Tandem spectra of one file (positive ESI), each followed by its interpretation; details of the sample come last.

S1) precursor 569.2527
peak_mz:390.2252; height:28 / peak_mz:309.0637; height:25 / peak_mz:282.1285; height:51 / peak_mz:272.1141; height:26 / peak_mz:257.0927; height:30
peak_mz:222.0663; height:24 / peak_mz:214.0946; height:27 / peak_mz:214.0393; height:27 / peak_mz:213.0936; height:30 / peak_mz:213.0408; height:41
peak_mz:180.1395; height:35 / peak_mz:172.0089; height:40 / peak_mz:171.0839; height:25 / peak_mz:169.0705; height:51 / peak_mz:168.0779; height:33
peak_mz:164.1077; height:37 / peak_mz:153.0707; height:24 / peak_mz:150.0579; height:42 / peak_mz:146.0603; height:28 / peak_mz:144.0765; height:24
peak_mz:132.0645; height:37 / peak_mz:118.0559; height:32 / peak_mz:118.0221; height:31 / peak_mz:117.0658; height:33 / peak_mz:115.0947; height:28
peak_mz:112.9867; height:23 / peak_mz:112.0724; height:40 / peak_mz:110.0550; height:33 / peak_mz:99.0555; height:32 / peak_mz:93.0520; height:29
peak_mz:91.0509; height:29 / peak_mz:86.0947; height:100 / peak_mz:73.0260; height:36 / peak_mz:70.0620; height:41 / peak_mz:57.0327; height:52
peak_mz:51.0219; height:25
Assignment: Small ions: 132.0645 C5H10NO3+, 99.0555 C4H7N2O+, 86.0947 C5H12N+, 57.0327 C3H5O+. Possible markers: 86.0947 (leucine or isoleucine immonium). RT 99 s.

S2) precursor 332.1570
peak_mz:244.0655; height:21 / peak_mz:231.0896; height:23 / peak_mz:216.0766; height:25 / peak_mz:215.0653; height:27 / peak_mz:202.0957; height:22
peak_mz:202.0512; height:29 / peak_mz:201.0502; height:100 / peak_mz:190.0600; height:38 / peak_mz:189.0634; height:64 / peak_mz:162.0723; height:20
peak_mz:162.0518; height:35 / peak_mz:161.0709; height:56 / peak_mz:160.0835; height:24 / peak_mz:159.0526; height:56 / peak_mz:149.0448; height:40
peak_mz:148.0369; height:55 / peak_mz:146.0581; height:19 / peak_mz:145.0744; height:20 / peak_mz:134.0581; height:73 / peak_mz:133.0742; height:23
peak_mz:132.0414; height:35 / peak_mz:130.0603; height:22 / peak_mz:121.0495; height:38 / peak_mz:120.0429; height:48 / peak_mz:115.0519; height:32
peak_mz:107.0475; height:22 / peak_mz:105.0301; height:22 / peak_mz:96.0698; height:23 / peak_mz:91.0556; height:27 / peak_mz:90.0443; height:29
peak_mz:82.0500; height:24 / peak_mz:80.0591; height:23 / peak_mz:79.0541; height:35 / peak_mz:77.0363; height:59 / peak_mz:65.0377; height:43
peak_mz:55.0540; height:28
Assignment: Small ions: 79.0541 C6H7+, 55.0540 C4H7+. RT 101 s.

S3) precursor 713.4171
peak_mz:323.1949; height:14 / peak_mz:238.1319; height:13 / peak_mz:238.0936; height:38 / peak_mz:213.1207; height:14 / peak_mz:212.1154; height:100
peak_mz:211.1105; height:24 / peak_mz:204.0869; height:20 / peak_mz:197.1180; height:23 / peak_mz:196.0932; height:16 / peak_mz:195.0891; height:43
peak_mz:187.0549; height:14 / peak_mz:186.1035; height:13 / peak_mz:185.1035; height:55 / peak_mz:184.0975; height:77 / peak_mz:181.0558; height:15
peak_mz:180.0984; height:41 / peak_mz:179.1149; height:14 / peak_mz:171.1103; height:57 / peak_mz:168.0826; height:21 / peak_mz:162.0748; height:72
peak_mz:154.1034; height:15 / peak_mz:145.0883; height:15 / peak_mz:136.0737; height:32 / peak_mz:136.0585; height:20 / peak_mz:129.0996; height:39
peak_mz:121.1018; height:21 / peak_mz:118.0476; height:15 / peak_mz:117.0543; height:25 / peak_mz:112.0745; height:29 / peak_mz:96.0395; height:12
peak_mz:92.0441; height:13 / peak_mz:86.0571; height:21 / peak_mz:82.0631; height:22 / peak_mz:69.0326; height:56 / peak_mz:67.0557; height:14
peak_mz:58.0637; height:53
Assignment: Small ions: 121.1018 C9H13+, 117.0543 C5H9O3+, 58.0637 C3H8N+. RT 102 s.

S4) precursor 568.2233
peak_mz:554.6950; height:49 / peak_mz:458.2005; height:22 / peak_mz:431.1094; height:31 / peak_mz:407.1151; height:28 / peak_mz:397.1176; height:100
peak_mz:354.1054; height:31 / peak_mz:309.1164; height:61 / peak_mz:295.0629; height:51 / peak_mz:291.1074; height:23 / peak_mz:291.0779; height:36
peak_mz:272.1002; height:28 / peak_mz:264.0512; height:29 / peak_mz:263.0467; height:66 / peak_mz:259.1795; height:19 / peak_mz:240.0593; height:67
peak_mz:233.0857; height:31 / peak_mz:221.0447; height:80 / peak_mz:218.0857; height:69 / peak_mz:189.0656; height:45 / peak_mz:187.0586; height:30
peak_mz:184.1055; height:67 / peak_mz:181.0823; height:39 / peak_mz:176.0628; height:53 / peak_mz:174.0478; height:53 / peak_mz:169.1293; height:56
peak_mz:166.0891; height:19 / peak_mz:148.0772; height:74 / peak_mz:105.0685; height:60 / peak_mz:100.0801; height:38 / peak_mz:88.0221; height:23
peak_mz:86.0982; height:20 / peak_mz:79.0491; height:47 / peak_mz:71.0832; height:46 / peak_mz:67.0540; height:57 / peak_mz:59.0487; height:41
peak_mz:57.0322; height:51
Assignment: Small ions: 59.0487 C3H7O+, 57.0322 C3H5O+. RT 111 s.

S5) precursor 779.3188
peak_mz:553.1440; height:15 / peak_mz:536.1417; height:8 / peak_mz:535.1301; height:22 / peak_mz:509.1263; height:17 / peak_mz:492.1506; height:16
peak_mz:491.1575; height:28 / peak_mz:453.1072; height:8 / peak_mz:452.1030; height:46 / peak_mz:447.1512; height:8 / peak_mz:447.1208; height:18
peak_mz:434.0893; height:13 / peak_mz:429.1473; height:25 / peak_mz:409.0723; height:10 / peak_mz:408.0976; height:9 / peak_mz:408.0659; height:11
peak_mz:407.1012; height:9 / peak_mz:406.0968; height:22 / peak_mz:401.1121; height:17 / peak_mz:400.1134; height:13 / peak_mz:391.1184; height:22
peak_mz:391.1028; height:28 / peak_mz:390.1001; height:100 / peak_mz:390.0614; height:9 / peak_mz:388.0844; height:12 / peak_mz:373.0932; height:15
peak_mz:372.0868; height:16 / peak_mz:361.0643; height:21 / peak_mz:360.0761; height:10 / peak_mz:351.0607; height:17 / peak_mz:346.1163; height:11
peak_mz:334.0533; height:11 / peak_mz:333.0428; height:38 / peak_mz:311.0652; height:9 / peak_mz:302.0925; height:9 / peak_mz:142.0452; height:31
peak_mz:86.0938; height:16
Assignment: Likely formula C36H48N6O12 ([M+Na]+, ion C36H48N6NaO12+). Another ion of the same compound would help confirm this. Confidence 0.78. RT 112 s.

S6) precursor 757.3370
peak_mz:395.1312; height:7 / peak_mz:394.1160; height:8 / peak_mz:394.0886; height:9 / peak_mz:377.1154; height:15 / peak_mz:376.0999; height:7
peak_mz:367.1082; height:34 / peak_mz:366.1052; height:100 / peak_mz:350.1085; height:8 / peak_mz:349.0981; height:9 / peak_mz:348.0948; height:60
peak_mz:337.0816; height:20 / peak_mz:323.0909; height:18 / peak_mz:322.1148; height:10 / peak_mz:322.0787; height:32 / peak_mz:321.0733; height:16
peak_mz:320.0998; height:5 / peak_mz:312.0608; height:6 / peak_mz:311.0617; height:9 / peak_mz:307.0951; height:6 / peak_mz:305.0924; height:4
peak_mz:295.0677; height:44 / peak_mz:294.0821; height:31 / peak_mz:294.0601; height:32 / peak_mz:293.2423; height:5 / peak_mz:293.0534; height:94
peak_mz:292.0714; height:11 / peak_mz:267.0869; height:5 / peak_mz:267.0680; height:4 / peak_mz:265.0614; height:7 / peak_mz:224.0756; height:6
peak_mz:183.0509; height:5 / peak_mz:139.0841; height:6 / peak_mz:132.1025; height:6; assignment:C6H14NO2+ / peak_mz:130.0412; height:7 / peak_mz:114.0882; height:6
peak_mz:86.0954; height:6; assignment:C5H12N+
Assignment: Likely formula C36H48N6O12 ([M+H]+, ion C36H49N6O12+). Confidence 0.81. RT 113 s.
Structure candidates for C36H48N6O12 [M+H]+, most likely first: COC(=O)C(NC(=O)C(NC(=O)c1c2nc3c(C(=O)NC(C(=O)NC(C(=O)OC)C(C)C)C(C)O)ccc(C)c3oc-2c(C)c(=O)c1N)C(C)O)C(C)C (0.45); not listed (0.55)

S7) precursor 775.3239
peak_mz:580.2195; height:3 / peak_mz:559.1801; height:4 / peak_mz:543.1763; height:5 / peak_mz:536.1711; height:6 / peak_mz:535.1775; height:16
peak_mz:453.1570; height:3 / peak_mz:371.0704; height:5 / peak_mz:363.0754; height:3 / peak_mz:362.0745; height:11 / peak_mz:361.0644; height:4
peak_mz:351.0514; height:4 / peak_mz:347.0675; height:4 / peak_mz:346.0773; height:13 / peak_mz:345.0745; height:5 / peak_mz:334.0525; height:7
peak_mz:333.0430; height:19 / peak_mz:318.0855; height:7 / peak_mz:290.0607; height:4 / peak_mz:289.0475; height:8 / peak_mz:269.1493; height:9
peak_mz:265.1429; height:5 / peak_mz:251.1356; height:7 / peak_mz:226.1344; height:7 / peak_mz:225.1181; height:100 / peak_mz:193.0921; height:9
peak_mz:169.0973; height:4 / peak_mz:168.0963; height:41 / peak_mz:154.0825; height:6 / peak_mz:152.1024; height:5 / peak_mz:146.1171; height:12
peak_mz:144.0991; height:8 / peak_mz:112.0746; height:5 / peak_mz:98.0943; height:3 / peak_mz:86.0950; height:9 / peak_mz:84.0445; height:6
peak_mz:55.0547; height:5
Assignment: Small ions: 86.0950 C5H12N+, 84.0445 C4H6NO+, 55.0547 C4H7+. RT 131 s.

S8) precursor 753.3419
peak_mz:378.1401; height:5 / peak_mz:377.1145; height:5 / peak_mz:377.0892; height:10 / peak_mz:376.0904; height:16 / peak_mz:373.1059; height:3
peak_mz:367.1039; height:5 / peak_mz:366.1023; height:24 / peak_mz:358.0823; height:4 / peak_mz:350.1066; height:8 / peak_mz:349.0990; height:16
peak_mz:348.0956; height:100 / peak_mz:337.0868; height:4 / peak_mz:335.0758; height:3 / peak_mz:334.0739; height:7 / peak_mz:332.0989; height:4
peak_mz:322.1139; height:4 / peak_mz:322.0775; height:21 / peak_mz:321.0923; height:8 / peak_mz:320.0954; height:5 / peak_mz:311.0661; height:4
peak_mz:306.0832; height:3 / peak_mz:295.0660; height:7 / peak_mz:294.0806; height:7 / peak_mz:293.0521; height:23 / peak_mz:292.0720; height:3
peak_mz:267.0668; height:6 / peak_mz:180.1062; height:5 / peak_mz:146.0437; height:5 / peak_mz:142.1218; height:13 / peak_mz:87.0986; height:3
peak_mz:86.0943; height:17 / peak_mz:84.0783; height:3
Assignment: Unassigned. RT 136 s.

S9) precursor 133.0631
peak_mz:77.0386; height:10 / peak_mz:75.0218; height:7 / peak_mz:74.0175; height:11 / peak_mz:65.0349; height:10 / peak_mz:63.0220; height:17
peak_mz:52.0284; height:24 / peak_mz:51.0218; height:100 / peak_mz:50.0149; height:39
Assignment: Candidate ion formulas, none certain: C9H9O+ (score 0.60, explains 71%). If C9H9O+: main product ions: 77.0386 C6H5+, 63.0220 C5H3+, 51.0218 C4H3+. RT 140 s.

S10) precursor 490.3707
peak_mz:385.9377; height:8 / peak_mz:364.1770; height:10 / peak_mz:317.0836; height:13 / peak_mz:292.8451; height:22 / peak_mz:262.1723; height:7
peak_mz:209.1079; height:9 / peak_mz:195.2433; height:10 / peak_mz:169.0745; height:11 / peak_mz:158.1034; height:8 / peak_mz:157.0665; height:11
peak_mz:150.0581; height:12 / peak_mz:145.1006; height:10; assignment:C11H13+ / peak_mz:142.0758; height:14 / peak_mz:133.0580; height:13 / peak_mz:130.0602; height:19
peak_mz:121.0378; height:9 / peak_mz:115.0541; height:11; assignment:C9H7+ / peak_mz:109.0697; height:7 / peak_mz:107.0465; height:23 / peak_mz:105.0676; height:40
peak_mz:100.0736; height:7 / peak_mz:99.0802; height:17; assignment:C6H11O+ / peak_mz:97.1030; height:18 / peak_mz:93.0556; height:22; assignment:C3H9O3+ / peak_mz:83.0837; height:53; assignment:C6H11+
peak_mz:81.0697; height:28; assignment:C6H9+ / peak_mz:77.0391; height:12; assignment:C6H5+ / peak_mz:67.0548; height:22; assignment:C5H7+ / peak_mz:65.0373; height:10 / peak_mz:59.0475; height:27; assignment:C3H7O+
peak_mz:58.0709; height:12 / peak_mz:57.0691; height:36; assignment:C4H9+ / peak_mz:57.0351; height:37 / peak_mz:55.0537; height:100; assignment:C4H7+ / peak_mz:55.0187; height:8; assignment:C3H3O+
peak_mz:53.0365; height:12
Assignment: Ion formula probably C24H53NNaO7+. Another ion of the same compound would help confirm this. Confidence 0.69. RT 159 s.

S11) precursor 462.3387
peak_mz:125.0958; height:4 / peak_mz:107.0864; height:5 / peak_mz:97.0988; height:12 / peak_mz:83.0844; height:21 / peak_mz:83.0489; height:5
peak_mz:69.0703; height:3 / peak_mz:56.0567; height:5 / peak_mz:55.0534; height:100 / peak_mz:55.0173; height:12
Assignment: Small ions: 107.0864 C8H11+, 83.0844 C6H11+, 55.0534 C4H7+, 55.0173 C3H3O+. Candidate ion formulas, none certain: C24H48NO7+ (score 0.39, explains 73%); C31H44NO2+ (score 0.09, explains 70%). RT 159 s.

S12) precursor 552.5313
peak_mz:311.2887; height:3 / peak_mz:107.0841; height:3 / peak_mz:106.0839; height:10 / peak_mz:102.0898; height:10; assignment:C5H12NO+ / peak_mz:95.0825; height:6
peak_mz:88.0743; height:45; assignment:C4H10NO+ / peak_mz:85.0999; height:6; assignment:C6H13+ / peak_mz:83.0841; height:9; assignment:C6H11+ / peak_mz:81.0704; height:7; assignment:C6H9+ / peak_mz:73.0284; height:6; assignment:C3H5O2+
peak_mz:71.0854; height:15; assignment:C5H11+ / peak_mz:70.0642; height:26; assignment:C4H8N+ / peak_mz:69.0685; height:30; assignment:C5H9+ / peak_mz:67.0534; height:18; assignment:C5H7+ / peak_mz:57.0693; height:100; assignment:C4H9+
peak_mz:56.0584; height:4 / peak_mz:55.0537; height:37; assignment:C4H7+
Assignment: Ion formula probably C35H70NO3+. The call may need more than this one scan. Confidence 0.64. RT 205 s.

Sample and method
Species: Antarctic bacteria
Mass spectrometer: Agilent QTOF
Preparation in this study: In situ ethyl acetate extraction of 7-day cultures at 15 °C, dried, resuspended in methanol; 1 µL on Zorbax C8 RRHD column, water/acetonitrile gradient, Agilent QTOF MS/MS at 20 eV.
This injection: medium: IMA
Project: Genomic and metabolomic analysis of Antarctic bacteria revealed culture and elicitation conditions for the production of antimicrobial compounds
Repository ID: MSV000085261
